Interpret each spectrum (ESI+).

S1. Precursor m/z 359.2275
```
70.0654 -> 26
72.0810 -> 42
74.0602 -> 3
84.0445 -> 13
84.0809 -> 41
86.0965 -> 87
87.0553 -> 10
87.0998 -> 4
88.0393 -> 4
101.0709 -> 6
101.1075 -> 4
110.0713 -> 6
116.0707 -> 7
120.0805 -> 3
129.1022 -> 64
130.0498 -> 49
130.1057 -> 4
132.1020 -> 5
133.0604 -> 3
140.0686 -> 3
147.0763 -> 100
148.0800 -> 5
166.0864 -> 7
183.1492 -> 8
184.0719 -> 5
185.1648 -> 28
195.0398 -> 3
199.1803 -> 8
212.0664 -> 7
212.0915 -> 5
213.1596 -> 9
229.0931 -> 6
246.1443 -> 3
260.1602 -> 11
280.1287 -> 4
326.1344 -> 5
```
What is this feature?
Likely formula C16H30N4O5 ([M+H]+, ion C16H31N4O5+). Estimated probability 0.94. RT = 0.6 min.
Possible structures for C16H30N4O5 [M+H]+ (probability): Val-Leu-Gln, CC(C)CC(NC(=O)C(N)C(C)C)C(=O)NC(CCC(N)=O)C(=O)O: 21%; Val-Ile-Gln, CCC(C)C(NC(=O)C(N)C(C)C)C(=O)NC(CCC(N)=O)C(=O)O: 12%; none of these: 67%

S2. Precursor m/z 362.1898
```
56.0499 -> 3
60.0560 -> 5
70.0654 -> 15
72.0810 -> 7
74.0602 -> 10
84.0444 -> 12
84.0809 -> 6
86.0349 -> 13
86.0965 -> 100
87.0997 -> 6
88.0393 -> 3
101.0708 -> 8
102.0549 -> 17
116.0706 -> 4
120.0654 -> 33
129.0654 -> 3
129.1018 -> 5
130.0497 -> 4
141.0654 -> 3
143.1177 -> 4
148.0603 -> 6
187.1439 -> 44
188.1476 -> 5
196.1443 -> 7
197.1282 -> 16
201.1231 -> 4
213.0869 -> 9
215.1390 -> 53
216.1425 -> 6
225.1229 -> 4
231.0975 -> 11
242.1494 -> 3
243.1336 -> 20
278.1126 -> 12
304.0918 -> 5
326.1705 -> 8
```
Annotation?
Tentatively Leu-Thr-Glu, CC(C)CC(N)C(=O)NC(C(=O)NC(CCC(=O)O)C(=O)O)C(C)O or a related isomer (C15H27N3O7, [M+H]+). Estimated probability 0.51. RT = 0.6 min.
Possible structures for C15H27N3O7 [M+H]+ (probability): Leu-Glu-Thr, CC(C)CC(N)C(=O)NC(CCC(=O)O)C(=O)NC(C(=O)O)C(C)O: 9%; Ile-Glu-Thr, CCC(C)C(N)C(=O)NC(CCC(=O)O)C(=O)NC(C(=O)O)C(C)O: 5%; Leu-Thr-Glu, CC(C)CC(N)C(=O)NC(C(=O)NC(CCC(=O)O)C(=O)O)C(C)O: 4%; none of these: 82%

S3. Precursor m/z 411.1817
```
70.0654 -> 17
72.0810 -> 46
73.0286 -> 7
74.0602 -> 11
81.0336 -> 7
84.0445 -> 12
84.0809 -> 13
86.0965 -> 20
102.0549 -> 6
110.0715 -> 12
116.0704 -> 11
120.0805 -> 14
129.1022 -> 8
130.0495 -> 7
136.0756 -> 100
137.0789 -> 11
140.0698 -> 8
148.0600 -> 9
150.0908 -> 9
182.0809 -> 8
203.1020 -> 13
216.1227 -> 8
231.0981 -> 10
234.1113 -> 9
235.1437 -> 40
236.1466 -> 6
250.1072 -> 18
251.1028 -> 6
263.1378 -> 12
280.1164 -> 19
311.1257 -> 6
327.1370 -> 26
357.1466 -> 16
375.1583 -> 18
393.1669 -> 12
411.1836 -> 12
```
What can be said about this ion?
By mass alone: 120.0805 C8H10N+, 86.0965 C5H12N+, 84.0809 C5H10N+, 72.0810 C4H10N+, 70.0654 C4H8N+. RT = 0.6 min

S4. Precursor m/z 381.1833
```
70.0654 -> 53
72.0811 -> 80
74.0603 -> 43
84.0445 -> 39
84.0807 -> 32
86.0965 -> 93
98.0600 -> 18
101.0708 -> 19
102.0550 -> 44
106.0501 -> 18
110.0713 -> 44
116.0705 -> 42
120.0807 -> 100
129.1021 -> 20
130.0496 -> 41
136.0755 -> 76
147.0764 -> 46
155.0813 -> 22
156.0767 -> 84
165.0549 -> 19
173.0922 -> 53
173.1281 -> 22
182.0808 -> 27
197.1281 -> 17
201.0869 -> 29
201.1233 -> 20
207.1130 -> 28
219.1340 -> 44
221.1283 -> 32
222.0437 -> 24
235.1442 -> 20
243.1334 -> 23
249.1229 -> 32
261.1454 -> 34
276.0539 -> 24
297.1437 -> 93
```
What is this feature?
Ion formula probably C15H29N2O9+. A better scan would help confirm this. Estimated probability 0.70. RT = 0.6 min

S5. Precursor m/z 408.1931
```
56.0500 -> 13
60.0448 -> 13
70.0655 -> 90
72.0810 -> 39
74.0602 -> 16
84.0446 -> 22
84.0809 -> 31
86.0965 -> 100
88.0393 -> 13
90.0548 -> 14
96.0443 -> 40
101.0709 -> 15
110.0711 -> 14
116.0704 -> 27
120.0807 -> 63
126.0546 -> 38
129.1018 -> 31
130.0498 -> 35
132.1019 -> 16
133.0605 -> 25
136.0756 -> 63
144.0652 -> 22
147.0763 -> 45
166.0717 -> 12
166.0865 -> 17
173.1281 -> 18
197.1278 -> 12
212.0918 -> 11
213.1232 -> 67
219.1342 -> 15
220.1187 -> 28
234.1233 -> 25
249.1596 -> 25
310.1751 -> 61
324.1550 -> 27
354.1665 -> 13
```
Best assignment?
By mass alone: 147.0763 C5H11N2O3+, 120.0807 C8H10N+, 86.0965 C5H12N+, 72.0810 C4H10N+, 70.0655 C4H8N+. RT = 0.6 min

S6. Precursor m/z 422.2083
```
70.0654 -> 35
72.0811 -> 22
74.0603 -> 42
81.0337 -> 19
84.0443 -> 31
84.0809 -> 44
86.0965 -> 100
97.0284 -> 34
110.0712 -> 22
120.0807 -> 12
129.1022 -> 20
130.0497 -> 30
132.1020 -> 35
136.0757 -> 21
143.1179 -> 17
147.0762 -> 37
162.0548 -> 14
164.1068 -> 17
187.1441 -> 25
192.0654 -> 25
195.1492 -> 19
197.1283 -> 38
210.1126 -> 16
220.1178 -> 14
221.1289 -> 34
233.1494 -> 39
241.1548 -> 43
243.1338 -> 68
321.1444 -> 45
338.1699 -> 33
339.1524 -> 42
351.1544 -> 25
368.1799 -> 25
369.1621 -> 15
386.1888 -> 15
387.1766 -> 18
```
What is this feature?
Precursor loses 2 H2O to 386.1888. By mass alone: 147.0762 C5H11N2O3+, 86.0965 C5H12N+, 84.0809 C5H10N+, 74.0603 C3H8NO+, 70.0654 C4H8N+. RT = 0.6 min

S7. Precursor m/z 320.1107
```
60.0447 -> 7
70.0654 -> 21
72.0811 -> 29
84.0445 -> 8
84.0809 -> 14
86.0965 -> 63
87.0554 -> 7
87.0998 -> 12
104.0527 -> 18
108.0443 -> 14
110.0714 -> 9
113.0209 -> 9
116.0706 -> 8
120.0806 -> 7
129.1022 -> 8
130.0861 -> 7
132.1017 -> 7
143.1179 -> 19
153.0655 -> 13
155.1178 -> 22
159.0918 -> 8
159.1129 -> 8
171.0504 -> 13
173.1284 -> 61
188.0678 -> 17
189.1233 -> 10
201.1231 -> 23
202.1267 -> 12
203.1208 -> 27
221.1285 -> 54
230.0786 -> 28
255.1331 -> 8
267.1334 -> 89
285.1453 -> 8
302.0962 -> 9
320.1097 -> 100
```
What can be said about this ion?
Precursor loses C5H8O4 to 188.0678. Ion formula probably C14H19NNaO6+. A better scan would help confirm this. RT = 0.7 min

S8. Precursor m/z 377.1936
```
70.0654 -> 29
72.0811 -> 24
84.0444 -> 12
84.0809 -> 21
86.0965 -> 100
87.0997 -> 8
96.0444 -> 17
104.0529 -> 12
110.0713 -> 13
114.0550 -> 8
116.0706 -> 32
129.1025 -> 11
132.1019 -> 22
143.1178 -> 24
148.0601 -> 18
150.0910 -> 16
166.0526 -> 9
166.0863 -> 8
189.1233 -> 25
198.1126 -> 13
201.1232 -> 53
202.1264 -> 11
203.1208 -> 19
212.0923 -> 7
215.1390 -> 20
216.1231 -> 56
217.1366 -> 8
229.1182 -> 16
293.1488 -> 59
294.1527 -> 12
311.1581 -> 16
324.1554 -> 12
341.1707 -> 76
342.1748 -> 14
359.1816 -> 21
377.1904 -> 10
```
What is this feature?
Ion formula probably C16H29N2O8+. Estimated probability 0.64. RT = 0.7 min

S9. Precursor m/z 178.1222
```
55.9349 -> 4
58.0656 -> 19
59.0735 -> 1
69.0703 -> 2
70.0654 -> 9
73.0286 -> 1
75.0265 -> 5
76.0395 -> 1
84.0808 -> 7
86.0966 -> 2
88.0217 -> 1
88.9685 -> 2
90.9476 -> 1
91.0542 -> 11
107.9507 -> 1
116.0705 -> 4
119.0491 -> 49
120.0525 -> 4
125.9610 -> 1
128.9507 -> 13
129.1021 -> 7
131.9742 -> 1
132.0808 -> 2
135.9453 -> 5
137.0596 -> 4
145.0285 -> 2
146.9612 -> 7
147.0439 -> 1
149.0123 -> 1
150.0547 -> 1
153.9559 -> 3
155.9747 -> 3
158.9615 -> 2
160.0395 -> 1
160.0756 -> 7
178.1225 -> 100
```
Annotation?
Precursor loses C3H9N to 119.0491. Likely trimethyl(phenacyl)azanium, C[N+](C)(C)CC(=O)c1ccccc1 (C11H16NO, [M]+). Estimated probability 0.73. RT = 0.7 min.
Possible structures for C11H16NO [M]+ (probability): trimethyl(phenacyl)azanium, C[N+](C)(C)CC(=O)c1ccccc1: 73%; none of these: 27%

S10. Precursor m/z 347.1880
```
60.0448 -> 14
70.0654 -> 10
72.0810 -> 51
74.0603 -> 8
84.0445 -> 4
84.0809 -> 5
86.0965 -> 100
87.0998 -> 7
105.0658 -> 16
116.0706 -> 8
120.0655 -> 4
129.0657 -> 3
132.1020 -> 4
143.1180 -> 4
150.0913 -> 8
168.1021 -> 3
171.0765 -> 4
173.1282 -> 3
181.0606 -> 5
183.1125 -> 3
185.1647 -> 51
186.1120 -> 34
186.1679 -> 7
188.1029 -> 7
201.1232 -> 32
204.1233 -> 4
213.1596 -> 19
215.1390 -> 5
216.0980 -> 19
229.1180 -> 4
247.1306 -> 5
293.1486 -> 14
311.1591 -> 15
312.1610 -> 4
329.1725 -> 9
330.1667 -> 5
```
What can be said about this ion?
By mass alone: 105.0658 C3H9N2O2+, 86.0965 C5H12N+, 72.0810 C4H10N+, 70.0654 C4H8N+, 60.0448 C2H6NO+. RT = 0.7 min

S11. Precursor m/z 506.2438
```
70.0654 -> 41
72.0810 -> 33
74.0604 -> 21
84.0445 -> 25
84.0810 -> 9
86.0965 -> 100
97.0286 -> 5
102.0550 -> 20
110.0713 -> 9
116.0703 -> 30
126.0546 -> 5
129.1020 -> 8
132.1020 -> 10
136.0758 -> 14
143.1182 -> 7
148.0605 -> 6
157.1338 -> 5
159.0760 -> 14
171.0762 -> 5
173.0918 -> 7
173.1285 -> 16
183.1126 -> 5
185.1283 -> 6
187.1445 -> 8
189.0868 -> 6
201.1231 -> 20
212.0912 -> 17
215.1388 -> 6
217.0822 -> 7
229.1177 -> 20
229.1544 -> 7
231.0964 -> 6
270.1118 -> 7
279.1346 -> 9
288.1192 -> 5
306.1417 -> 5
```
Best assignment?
By mass alone: 116.0703 C5H10NO2+, 86.0965 C5H12N+, 84.0445 C4H6NO+, 72.0810 C4H10N+, 70.0654 C4H8N+. RT = 0.7 min

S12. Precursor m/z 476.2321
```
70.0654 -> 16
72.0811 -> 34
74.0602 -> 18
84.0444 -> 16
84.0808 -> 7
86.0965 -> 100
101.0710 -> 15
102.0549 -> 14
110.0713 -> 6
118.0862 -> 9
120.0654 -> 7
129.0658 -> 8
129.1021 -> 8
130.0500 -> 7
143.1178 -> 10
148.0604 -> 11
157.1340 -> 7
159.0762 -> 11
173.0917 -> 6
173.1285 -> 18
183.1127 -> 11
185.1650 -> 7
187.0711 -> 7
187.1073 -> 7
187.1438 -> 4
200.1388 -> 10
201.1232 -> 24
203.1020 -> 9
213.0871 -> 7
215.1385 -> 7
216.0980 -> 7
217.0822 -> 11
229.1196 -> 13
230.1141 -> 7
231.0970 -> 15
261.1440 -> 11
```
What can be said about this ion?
Ion formula probably C19H34N5O9+. A better scan would help confirm this. Estimated probability 0.73. RT = 0.7 min

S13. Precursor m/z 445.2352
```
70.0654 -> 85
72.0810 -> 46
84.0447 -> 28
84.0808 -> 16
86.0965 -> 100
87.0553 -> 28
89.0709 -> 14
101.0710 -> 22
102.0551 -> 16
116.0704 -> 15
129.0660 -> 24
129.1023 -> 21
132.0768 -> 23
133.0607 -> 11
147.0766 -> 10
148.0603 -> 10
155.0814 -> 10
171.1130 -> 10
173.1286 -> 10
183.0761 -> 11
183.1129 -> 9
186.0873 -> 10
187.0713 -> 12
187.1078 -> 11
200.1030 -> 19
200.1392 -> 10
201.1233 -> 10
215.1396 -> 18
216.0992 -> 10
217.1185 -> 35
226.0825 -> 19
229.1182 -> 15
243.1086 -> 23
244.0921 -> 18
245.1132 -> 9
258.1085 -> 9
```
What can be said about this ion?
By mass alone: 87.0553 C3H7N2O+, 86.0965 C5H12N+, 84.0447 C4H6NO+, 72.0810 C4H10N+, 70.0654 C4H8N+. Candidate ion formulas, none certain: C21H37N2O6S+ 0.13. RT = 0.7 min

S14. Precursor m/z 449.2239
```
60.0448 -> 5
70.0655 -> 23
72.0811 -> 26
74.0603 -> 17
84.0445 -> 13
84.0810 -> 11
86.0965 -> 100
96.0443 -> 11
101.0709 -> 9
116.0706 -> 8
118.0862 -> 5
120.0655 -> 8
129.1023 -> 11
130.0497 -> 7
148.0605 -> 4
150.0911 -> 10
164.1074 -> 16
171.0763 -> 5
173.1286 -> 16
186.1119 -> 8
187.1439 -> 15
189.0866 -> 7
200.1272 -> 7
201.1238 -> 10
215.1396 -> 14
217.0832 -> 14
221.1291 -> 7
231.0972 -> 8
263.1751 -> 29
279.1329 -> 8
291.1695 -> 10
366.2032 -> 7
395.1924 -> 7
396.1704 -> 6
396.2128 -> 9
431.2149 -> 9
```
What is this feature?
Ion formula probably C18H33N4O9+. Estimated probability 0.59. RT = 0.7 min

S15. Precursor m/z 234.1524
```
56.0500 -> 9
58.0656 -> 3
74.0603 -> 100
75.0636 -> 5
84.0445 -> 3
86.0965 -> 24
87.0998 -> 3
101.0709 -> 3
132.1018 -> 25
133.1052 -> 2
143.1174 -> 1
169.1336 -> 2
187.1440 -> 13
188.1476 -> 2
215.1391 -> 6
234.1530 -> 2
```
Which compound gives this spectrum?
Tentatively Ile-Thr, CCC(C)C(N)C(=O)NC(C(=O)O)C(C)O or a related isomer (C10H20N2O4, [M+H]+). What was isolated is the M+1 isotope of that ion. Estimated probability 0.50. RT = 0.7 min

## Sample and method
Organism or sample type: Mus musculus
Mass spectrometer: Q Exactive
Sample: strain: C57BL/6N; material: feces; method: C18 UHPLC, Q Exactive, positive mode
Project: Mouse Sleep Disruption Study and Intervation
